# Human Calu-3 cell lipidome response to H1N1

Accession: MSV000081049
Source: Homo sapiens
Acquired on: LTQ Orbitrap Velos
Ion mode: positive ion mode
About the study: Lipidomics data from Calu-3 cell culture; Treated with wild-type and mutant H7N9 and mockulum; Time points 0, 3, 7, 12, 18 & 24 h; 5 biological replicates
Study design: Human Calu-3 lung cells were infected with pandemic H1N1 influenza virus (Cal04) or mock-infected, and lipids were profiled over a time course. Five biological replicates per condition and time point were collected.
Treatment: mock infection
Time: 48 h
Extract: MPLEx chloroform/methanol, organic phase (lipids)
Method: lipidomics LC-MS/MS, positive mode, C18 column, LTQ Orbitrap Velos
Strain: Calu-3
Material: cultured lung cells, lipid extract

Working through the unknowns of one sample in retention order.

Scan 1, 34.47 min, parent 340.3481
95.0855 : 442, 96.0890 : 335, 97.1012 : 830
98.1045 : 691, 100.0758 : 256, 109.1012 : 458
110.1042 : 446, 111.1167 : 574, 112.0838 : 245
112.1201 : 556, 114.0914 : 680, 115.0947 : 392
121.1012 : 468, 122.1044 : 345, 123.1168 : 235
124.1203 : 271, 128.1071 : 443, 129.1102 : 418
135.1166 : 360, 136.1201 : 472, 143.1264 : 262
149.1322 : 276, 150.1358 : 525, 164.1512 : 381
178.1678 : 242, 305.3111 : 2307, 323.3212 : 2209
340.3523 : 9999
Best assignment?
Precursor loses NH3 to 323.3212, H2O + NH3 to 305.3111. Low-mass fragments fit 135.1166 C10H15+, 128.1071 C7H14NO+, 123.1168 C9H15+, 121.1012 C9H13+, 114.0914 C6H12NO+, 111.1167 C8H15+, 109.1012 C8H13+, 100.0758 C5H10NO+, 97.1012 C7H13+, 95.0855 C7H11+. No formula scored well. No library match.

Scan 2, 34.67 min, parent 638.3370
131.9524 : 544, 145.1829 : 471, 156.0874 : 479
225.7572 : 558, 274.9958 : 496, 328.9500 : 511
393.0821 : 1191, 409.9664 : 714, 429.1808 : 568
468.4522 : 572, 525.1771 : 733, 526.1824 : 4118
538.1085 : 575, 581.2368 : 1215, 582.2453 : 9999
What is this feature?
Ion formula probably C33H54NO7P2+. Another ion of the same compound would help confirm this. Some main peaks are unassigned, so the spectrum may be mixed.

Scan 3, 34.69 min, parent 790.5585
184.0730 : 9999 C5H15NO4P+, 185.0774 : 433, 261.0259 : 448
314.0829 : 1396
What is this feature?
Ion formula probably C42H81NO10P+. Likely class: Glycerophospholipids. Estimated probability 0.89.

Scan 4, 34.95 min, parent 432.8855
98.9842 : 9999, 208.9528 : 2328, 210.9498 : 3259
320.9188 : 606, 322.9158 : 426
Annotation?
Reads as inorganic or metal-containing ion. Estimated probability 0.80.

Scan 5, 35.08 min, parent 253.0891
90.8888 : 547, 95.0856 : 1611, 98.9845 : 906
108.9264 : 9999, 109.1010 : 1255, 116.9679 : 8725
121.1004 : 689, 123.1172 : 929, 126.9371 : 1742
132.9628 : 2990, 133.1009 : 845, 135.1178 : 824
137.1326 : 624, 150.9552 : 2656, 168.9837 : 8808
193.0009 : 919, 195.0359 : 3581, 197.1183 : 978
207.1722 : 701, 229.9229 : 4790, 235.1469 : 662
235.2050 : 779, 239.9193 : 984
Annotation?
Low-mass fragments fit 133.1009 C10H13+, 123.1172 C9H15+, 121.1004 C9H13+, 109.1010 C8H13+, 95.0856 C7H11+. No formula scored well. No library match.

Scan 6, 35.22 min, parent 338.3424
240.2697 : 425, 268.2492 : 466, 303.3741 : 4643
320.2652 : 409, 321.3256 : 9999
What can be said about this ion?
Composition C22H44NO+; not identified further. A better scan would help confirm this. Some main peaks are unassigned, so the spectrum may be mixed.

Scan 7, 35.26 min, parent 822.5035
184.0730 : 508 C10H11NNaO+, 219.1740 : 472 C15H23O+, 386.1680 : 4831 C18H25N3NaO5+
604.3348 : 4802 C33H47N3NaO6+, 822.5009 : 9999 C48H69N3NaO7+ (precursor)
What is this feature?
Ion formula probably C48H69N3NaO7+. Likely class: Benzene and substituted derivatives. Estimated probability 0.66.
Chance of each structure for C48H69N3O7 [M+Na]+: CC(C)(C)c1cc(Cn2c(=O)n(Cc3cc(C(C)(C)C)c(O)c(C(C)(C)C)c3)c(=O)n(Cc3cc(C(C)(C)C)c(O)c(C(C)(C)CO)c3)c2=O)cc(C(C)(C)C)c1O (in silico), p=6%; CC(C)(C)c1cc(Cn2c(=O)n(Cc3cc(C(C)(C)C)c(O)c(C(C)(C)C)c3)c(=O)n(Cc3cc(C(C)(C)C)c(O)c(C(C)(C)C)c3O)c2=O)cc(C(C)(C)C)c1O (in silico), p=5%; CC(C)(C)c1cc(Cn2c(=O)n(Cc3cc(C(C)(C)C)c(O)c(C(C)(C)C)c3)c(=O)n(C(O)c3cc(C(C)(C)C)c(O)c(C(C)(C)C)c3)c2=O)cc(C(C)(C)C)c1O (in silico), p=4%; other, p=85%

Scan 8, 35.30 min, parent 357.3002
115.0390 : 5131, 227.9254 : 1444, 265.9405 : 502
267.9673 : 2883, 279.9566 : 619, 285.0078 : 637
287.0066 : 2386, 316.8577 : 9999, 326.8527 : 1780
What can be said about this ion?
Ion formula probably C21H41O4+. Some main peaks are unassigned, so the spectrum may be mixed.
